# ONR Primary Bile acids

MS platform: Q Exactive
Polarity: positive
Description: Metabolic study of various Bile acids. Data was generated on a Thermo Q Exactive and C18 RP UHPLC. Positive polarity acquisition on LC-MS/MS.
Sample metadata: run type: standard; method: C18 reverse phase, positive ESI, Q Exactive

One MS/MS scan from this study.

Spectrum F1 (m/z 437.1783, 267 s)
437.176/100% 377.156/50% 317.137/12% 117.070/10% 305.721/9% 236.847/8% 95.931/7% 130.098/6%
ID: Best ion formula, uncertain: C20H30NaO9+.
